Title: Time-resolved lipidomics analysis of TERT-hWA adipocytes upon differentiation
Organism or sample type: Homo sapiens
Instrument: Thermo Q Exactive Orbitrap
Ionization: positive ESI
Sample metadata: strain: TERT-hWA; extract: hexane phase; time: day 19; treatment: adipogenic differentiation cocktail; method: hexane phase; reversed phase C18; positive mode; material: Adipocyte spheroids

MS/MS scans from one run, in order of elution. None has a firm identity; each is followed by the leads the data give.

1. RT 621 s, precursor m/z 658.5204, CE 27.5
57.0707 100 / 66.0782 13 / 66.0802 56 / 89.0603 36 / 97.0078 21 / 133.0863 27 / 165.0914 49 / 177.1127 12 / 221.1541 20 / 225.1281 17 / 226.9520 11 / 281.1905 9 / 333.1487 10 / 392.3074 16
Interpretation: By mass alone: 133.0863 C6H13O3+, 89.0603 C4H9O2+. Formula: undetermined. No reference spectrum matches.

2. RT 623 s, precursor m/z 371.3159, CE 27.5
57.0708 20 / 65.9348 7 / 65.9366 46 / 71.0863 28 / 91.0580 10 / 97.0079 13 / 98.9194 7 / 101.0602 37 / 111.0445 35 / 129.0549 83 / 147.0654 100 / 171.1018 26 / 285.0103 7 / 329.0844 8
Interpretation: [M+H]+ of C22H42O4; best candidate, uncertain: Di(2-ethylhexyl) adipate, CCCCC(CC)COC(=O)CCCCC(=O)OCC(CC)CCCC. Class: Fatty Acyls.
Fragment ions: 57.0708: C4H9+; 71.0863: C5H11+; 101.0602: C5H9O2+; 111.0445: C6H7O2+; 129.0549: C6H9O3+; 147.0654: C6H11O4+; 171.1018: C9H15O3+
Ranked candidates for C22H42O4 [M+H]+: Di(2-ethylhexyl) adipate, CCCCC(CC)COC(=O)CCCCC(=O)OCC(CC)CCCC (0.64); Dioctyl adipate, CCCCCCCCOC(=O)CCCCC(=O)OCCCCCCCC (0.08); not listed (0.28)

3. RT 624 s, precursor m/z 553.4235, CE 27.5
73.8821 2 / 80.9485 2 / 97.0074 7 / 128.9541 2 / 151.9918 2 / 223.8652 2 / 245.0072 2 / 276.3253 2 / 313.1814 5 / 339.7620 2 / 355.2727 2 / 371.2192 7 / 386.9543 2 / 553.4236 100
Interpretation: Ion formula probably C34H58NaO4+. This ion alone may not settle the call.

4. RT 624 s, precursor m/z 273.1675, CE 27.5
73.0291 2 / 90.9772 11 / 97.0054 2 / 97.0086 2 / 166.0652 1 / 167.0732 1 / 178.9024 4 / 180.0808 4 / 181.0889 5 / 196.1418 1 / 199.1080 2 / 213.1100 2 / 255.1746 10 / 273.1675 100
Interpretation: Composition C12H26NaO5+; not identified further. This ion alone may not settle the call.

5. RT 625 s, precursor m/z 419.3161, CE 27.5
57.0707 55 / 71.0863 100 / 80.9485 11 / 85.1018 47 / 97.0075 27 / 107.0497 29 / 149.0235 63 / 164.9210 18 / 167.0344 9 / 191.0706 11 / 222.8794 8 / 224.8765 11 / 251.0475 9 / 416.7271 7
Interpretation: By mass alone: 107.0497 C7H7O+, 85.1018 C6H13+, 71.0863 C5H11+. Formula: undetermined. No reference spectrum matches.

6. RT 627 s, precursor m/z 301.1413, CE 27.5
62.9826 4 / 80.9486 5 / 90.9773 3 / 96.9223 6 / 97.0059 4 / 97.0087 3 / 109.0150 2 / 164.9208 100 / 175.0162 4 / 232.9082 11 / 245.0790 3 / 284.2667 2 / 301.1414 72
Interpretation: Composition C16H22NaO4+; not identified further. This ion alone may not settle the call. Some main peaks are unassigned, so the spectrum may be mixed.

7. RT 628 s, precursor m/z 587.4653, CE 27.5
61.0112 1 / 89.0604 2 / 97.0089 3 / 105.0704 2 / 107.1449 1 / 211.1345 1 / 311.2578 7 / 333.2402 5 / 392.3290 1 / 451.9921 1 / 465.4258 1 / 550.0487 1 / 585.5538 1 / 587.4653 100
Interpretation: Likely formula C35H64O5 ([M+Na]+, ion C35H64NaO5+). Class: Glycerolipids. This scan alone may not settle the call.
Fragment ions: 105.0704: C8H9+; 211.1345: C12H19O3+; 311.2578: C17H36NaO3+; 333.2402: C19H34NaO3+; 392.3290: C25H44O3+•; 587.4653: C35H64NaO5+ precursor

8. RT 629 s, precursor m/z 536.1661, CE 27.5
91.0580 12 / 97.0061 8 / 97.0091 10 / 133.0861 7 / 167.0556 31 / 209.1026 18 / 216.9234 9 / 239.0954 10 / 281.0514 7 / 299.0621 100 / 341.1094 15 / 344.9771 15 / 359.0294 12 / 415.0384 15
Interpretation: Likely siloxane background ion.

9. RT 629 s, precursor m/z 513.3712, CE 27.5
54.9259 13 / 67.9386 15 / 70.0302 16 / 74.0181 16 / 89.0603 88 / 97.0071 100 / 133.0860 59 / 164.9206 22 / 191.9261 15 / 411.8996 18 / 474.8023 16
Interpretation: Ion formula probably C31H54KO3+. This ion alone may not settle the call. Some main peaks are unassigned, so the spectrum may be mixed.

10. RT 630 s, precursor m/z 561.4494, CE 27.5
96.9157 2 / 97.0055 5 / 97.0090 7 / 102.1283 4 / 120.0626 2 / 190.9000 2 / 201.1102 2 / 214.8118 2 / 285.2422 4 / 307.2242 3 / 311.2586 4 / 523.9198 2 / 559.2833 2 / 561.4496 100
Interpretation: Composition C33H62NaO5+; not identified further. This ion alone may not settle the call.

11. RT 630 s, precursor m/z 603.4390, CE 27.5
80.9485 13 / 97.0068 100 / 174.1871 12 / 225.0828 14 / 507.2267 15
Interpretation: Composition C35H64KO5+; not identified further. This ion alone may not settle the call. Some main peaks are unassigned, so the spectrum may be mixed.

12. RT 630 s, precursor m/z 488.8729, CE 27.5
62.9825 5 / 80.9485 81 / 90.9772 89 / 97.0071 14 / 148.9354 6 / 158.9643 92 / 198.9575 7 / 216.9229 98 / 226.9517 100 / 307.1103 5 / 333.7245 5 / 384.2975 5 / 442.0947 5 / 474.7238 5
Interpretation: Likely inorganic or metal-containing ion.

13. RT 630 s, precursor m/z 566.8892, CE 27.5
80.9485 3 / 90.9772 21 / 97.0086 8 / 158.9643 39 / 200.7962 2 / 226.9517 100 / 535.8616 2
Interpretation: Likely inorganic or metal-containing ion.

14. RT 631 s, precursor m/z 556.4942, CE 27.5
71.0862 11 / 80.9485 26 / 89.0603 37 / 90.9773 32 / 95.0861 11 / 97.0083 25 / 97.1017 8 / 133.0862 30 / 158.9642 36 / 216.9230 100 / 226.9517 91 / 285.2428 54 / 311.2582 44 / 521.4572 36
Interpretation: Composition C33H66NO5+; not identified further. Some main peaks are unassigned, so the spectrum may be mixed. The spectrum may be mixed.

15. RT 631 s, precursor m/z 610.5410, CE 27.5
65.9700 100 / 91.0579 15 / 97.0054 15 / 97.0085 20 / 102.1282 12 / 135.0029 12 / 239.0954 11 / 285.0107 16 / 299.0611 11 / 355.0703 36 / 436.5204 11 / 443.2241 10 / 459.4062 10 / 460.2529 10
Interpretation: Likely siloxane background ion. This scan alone may not settle the call.
